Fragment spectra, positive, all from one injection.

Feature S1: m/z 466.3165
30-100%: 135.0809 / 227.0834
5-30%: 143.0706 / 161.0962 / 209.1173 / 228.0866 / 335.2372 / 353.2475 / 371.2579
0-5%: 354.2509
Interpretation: Best ion formula, uncertain: C26H44NO6+. This scan alone may not settle the call. tR 10.3 min.

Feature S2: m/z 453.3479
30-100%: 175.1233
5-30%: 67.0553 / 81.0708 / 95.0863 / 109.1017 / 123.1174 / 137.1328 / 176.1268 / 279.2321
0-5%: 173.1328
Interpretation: Best ion formula, uncertain: C29H45N2O2+. tR 10.3 min.
Peak formulas, by exact mass: 67.0553 C5H7+; 81.0708 C6H9+; 95.0863 C7H11+; 109.1017 C8H13+; 123.1174 C9H15+; 137.1328 C10H17+; 173.1328 C13H17+; 175.1233 C11H15N2+; 279.2321 C18H31O2+ (loss of C11H14N2)

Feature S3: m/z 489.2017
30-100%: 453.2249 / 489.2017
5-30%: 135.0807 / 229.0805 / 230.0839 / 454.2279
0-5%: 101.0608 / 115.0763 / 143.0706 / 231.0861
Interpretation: Likely formula C25H35ClO6 ([M+Na]+, ion C25H35ClNaO6+). Likely class: Benzene and substituted derivatives. tR 10.3 min.
Chance of each structure for C25H35ClO6 [M+Na]+: CC(C)(c1ccc(OCC(O)CO)cc1)c1ccc(OCC(O)COCCCCCl)cc1 (in silico) (0.12); CC(C)(c1ccc(OCC(O)CCl)cc1)c1ccc(OCC(O)COCCCCO)cc1 (0.11); none of these (0.77)
Peak formulas, by exact mass: 101.0608 C5H9O2+; 115.0763 C6H11O2+; 135.0807 C9H11O+; 453.2249 C25H34NaO6+ (loss of HCl); 489.2017 C25H35ClNaO6+ (precursor)

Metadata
Organism: Fusarium fujikuroi
Mass spectrometer: Q Exactive
Medium: high-nitrogen ICI medium (60 mM NH4NO3)
Treatment: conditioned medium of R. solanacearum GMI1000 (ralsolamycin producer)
Material: culture extract
Project: Fusarium
